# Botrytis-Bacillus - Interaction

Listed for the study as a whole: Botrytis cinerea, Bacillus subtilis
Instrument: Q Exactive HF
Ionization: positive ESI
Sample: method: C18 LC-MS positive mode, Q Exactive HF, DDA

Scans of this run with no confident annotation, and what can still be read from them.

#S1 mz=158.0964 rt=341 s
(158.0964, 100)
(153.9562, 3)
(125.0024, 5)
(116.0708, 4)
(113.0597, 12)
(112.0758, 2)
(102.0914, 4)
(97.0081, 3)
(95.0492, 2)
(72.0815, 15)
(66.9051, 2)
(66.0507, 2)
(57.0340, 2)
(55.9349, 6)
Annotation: Tentative composition C11H12N+. Possibly formed in the source.

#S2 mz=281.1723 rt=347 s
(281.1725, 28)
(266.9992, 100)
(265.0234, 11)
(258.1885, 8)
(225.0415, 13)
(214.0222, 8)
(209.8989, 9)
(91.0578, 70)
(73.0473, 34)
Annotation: Reads as siloxane background ion. Estimated probability 0.95.

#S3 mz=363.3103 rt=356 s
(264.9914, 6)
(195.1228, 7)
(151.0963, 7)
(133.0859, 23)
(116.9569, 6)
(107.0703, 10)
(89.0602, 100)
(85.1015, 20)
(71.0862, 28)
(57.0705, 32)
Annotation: Likely 3,6,9,12-Tetraoxatetracosan-1-ol, CCCCCCCCCCCCOCCOCCOCCOCCO or a close isomer (C20H42O5, [M+H]+). Class: Organooxygen compounds. Estimated probability 0.90.
Peak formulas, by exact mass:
- m/z 57.0705 C4H9+
- m/z 71.0862 C5H11+
- m/z 85.1015 C6H13+
- m/z 107.0703 C4H11O3+
- m/z 151.0963 C6H15O4+
- m/z 195.1228 C8H19O5+ (C12H24 lost)
Chance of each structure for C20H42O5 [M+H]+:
- 3,6,9,12-Tetraoxatetracosan-1-ol, CCCCCCCCCCCCOCCOCCOCCOCCO 90%
- something else 10%

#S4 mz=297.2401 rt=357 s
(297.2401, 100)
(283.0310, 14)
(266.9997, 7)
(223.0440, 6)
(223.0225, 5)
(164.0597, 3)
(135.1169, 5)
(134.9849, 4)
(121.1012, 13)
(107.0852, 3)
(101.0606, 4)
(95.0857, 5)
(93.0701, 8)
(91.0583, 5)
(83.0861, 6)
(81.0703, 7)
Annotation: Ion formula C16H34NaO3+; adduct and structure open. Class: Organooxygen compounds. This ion alone may not settle the call. Estimated probability 0.98.
Peak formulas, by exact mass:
- m/z 81.0703 C6H9+
- m/z 83.0861 C6H11+
- m/z 93.0701 C7H9+
- m/z 95.0857 C7H11+
- m/z 101.0606 C5H9O2+ (C11H25NaO lost)
- m/z 107.0852 C8H11+ (C8H23NaO3 lost)
- m/z 121.1012 C9H13+ (C7H21NaO3 lost)
- m/z 135.1169 C10H15+ (C6H19NaO3 lost)
- m/z 297.2401 C16H34NaO3+ precursor

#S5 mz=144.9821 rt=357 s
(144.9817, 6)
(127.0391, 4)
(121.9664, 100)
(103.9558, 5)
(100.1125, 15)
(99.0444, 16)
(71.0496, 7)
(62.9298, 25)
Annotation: Reads as inorganic or metal-containing ion. Estimated probability 0.80.

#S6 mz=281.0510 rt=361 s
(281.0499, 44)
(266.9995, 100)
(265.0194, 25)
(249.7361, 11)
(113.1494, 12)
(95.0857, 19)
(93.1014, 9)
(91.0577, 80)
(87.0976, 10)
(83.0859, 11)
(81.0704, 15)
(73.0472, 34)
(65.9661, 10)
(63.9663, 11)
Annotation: Reads as siloxane background ion. Estimated probability 0.95.

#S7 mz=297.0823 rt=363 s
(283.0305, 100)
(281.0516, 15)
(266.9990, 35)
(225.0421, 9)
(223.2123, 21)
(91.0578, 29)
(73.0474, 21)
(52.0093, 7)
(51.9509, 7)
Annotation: Likely iron adduct ion: FeC10H25O4S+. Estimated probability 0.68.

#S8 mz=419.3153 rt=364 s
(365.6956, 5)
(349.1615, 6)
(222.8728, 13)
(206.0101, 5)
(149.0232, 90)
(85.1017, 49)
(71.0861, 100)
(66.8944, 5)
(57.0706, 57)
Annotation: C26H43O4+; most likely C26H42O4 as [M+H]+. No structure assigned. Class: Benzene and substituted derivatives. Estimated probability 0.97.
Peak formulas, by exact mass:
- m/z 57.0706 C4H9+
- m/z 71.0861 C5H11+
- m/z 85.1017 C6H13+
- m/z 149.0232 C8H5O3+
Chance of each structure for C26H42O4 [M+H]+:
- Diisononyl phthalate, CC(C)CCCCCCOC(=O)c1ccccc1C(=O)OCCCCCCC(C)C 30%
- Bis(3,5,5-trimethylhexyl) phthalate, CC(CCOC(=O)c1ccccc1C(=O)OCCC(C)CC(C)(C)C)CC(C)(C)C 5%
- bis(2,4-dimethylheptyl) benzene-1,2-dicarboxylate, CCCC(C)CC(C)COC(=O)c1ccccc1C(=O)OCC(C)CC(C)CCC 3%
- something else 62%

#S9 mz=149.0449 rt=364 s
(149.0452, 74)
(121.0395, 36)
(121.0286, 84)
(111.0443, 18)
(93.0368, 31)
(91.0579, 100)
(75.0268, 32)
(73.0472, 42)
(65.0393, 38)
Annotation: Fragments with one fitting formula: 121.0395 C6H5N2O+, 111.0443 C6H7O2+. No formula scored well. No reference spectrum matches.

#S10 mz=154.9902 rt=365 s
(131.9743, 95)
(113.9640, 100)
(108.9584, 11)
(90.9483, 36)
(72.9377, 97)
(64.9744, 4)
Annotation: Reads as inorganic or metal-containing ion. Estimated probability 0.80.

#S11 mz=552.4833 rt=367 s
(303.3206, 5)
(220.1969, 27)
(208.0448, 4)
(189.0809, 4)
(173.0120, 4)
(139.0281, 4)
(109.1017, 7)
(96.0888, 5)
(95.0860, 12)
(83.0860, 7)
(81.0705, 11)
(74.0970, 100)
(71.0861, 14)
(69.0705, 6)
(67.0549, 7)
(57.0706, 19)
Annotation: Tentative composition C30H66NO7+. The call may need more than this one scan. Estimated probability 0.80.
Peak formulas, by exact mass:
- m/z 57.0706 C4H9+
- m/z 67.0549 C5H7+
- m/z 69.0705 C5H9+
- m/z 71.0861 C5H11+
- m/z 81.0705 C6H9+
- m/z 83.0860 C6H11+
- m/z 95.0860 C7H11+
- m/z 109.1017 C8H13+

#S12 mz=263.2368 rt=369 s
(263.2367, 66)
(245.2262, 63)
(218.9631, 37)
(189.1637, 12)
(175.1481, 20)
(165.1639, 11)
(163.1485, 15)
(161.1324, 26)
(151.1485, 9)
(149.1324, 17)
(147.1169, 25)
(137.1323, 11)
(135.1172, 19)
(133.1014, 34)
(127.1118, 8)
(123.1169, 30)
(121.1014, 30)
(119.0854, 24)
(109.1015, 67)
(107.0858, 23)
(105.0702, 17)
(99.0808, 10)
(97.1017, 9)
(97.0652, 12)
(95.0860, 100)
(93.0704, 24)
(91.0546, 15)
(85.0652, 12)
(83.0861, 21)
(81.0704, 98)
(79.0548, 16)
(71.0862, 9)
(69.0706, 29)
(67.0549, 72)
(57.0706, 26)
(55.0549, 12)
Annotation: Ion formula C18H31O+; adduct and structure open. Class: Fatty Acyls. Estimated probability 1.00.
Peak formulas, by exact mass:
- m/z 55.0549 C4H7+
- m/z 57.0706 C4H9+
- m/z 67.0549 C5H7+ (C13H24O lost)
- m/z 69.0706 C5H9+ (C13H22O lost)
- m/z 71.0862 C5H11+ (C13H20O lost)
- m/z 79.0548 C6H7+ (C12H24O lost)
- m/z 81.0704 C6H9+ (C12H22O lost)
- m/z 83.0861 C6H11+ (C12H20O lost)
- m/z 85.0652 C5H9O+ (C13H22 lost)
- m/z 91.0546 C7H7+ (C11H24O lost)
- m/z 93.0704 C7H9+ (C11H22O lost)
- m/z 95.0860 C7H11+ (C11H20O lost)
- m/z 97.0652 C6H9O+ (C12H22 lost)
- m/z 97.1017 C7H13+ (C11H18O lost)
- m/z 99.0808 C6H11O+ (C12H20 lost)
- m/z 105.0702 C8H9+ (C10H22O lost)
- m/z 107.0858 C8H11+ (C10H20O lost)
- m/z 109.1015 C8H13+ (C10H18O lost)
- m/z 119.0854 C9H11+ (C9H20O lost)
- m/z 121.1014 C9H13+ (C9H18O lost)
- m/z 123.1169 C9H15+ (C9H16O lost)
- m/z 127.1118 C8H15O+ (C10H16 lost)
- m/z 133.1014 C10H13+ (C8H18O lost)
- m/z 135.1172 C10H15+ (C8H16O lost)
- m/z 137.1323 C10H17+ (C8H14O lost)
- m/z 147.1169 C11H15+ (C7H16O lost)
- m/z 149.1324 C11H17+ (C7H14O lost)
- m/z 151.1485 C11H19+ (C7H12O lost)
- m/z 161.1324 C12H17+ (C6H14O lost)
- m/z 163.1485 C12H19+ (C6H12O lost)
- m/z 165.1639 C12H21+ (C6H10O lost)
- m/z 175.1481 C13H19+ (C5H12O lost)
- m/z 189.1637 C14H21+ (C4H10O lost)
- m/z 245.2262 C18H29+ (H2O lost)
- m/z 263.2367 C18H31O+ precursor

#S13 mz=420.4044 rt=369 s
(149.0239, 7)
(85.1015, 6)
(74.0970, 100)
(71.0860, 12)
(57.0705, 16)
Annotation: Fragments with one fitting formula: 85.1015 C6H13+, 74.0970 C4H12N+, 71.0860 C5H11+. No formula scored well. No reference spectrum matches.

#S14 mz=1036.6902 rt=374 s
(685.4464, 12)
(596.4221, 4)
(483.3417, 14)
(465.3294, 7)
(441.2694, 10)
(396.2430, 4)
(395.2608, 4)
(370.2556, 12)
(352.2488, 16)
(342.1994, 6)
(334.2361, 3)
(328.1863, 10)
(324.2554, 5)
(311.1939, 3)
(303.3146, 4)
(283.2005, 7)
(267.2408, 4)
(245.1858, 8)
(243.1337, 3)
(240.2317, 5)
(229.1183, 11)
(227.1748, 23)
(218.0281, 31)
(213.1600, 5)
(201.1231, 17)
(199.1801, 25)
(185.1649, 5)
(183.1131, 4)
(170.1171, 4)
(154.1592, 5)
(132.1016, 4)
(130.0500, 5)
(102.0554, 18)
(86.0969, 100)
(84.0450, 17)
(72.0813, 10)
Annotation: C53H94N7O13+; most likely C53H93N7O13 as [M+H]+. No structure assigned. Class: Peptidomimetics. Estimated probability 0.98.
Peak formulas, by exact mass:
- m/z 72.0813 C4H10N+
- m/z 84.0450 C4H6NO+
- m/z 86.0969 C5H12N+
- m/z 102.0554 C4H8NO2+
- m/z 130.0500 C5H8NO3+
- m/z 132.1016 C6H14NO2+
- m/z 154.1592 C10H20N+
- m/z 185.1649 C10H21N2O+
- m/z 199.1801 C11H23N2O+
- m/z 201.1231 C9H17N2O3+
- m/z 213.1600 C11H21N2O2+
- m/z 229.1183 C10H17N2O4+
- m/z 245.1858 C12H25N2O3+
- m/z 328.1863 C13H24N6O4+•
- m/z 342.1994 C11H28N5O7+
- m/z 352.2488 C20H34NO4+
- m/z 370.2556 C15H36N3O7+
- m/z 441.2694 C20H41O10+
- m/z 465.3294 C21H45N4O7+
Chance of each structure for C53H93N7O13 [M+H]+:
- Surfactin C, CC(C)CCCCCCCCCC1CC(O)=NC(CCC(=O)O)C(O)=NC(CC(C)C)C(O)=NC(CC(C)C)C(O)=NC(C(C)C)C(O)=NC(CC(=O)O)C(O)=NC(CC(C)C)C(O)=NC(CC(C)C)C(=O)O1 30%
- CCCCCCCCCCCCC1CC(=O)NC(CCC(=O)O)C(=O)NC(CC(C)C)C(=O)NC(CC(C)C)C(=O)NC(C(C)C)C(=O)NC(CC(=O)O)C(=O)NC(CC(C)C)C(=O)NC(CC(C)C)C(=O)O1 15%
- CC(C)CCCCCCCCCCC1OC(=O)C(CC(C)C)NC(=O)C(CC(C)C)NC(=O)C(CC(=O)O)NC(=O)C(C(C)C)NC(=O)C(CC(C)C)NC(=O)C(CC(C)C)NC(=O)C(CCC(=O)O)NC1=O 7%
- CCC(C)CCCCCCCCC1CC(O)=NC(CCC(=O)O)C(O)=NC(CC(C)C)C(O)=NC(CC(C)C)C(O)=NC(C(C)C)C(O)=NC(CC(=O)O)C(O)=NC(CC(C)C)C(O)=NC(CC(C)C)C(=O)O1 6%
- CCC(C)CCCCCCCCC1CC(=O)NC(CCC(=O)O)C(=O)NC(CC(C)C)C(=O)NC(CC(C)C)C(=O)NC(C(C)C)C(=O)NC(CC(=O)O)C(=O)NC(CC(C)C)C(=O)NC(C(C)CC)C(=O)O1 5%
- something else 37%

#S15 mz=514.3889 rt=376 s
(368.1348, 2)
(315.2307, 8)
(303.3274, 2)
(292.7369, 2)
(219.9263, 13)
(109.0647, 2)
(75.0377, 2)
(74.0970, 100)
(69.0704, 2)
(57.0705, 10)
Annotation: Tentative composition C32H52NO4+. This scan alone may not settle the call. Estimated probability 0.79.
Peak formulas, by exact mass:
- m/z 57.0705 C4H9+
- m/z 74.0970 C4H12N+

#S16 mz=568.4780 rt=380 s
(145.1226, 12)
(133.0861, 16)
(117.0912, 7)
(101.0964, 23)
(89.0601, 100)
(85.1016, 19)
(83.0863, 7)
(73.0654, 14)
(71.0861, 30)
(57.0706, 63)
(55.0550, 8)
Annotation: [M+NH4]+ of C30H62O8; a weak lead is CCCCCCCCCCCCOCCOCCOCCOCCOCCOCCOCCOCCCC or something close to it. Class: Organooxygen compounds. Estimated probability 0.60.
Peak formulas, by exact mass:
- m/z 55.0550 C4H7+
- m/z 57.0706 C4H9+
- m/z 71.0861 C5H11+
- m/z 73.0654 C4H9O+
- m/z 83.0863 C6H11+
- m/z 85.1016 C6H13+
- m/z 101.0964 C6H13O+
- m/z 117.0912 C6H13O2+
- m/z 145.1226 C8H17O2+
Chance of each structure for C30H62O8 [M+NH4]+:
- CCCCCCCCCCCCOCCOCCOCCOCCOCCOCCOCCOCCCC 60%
- something else 40%
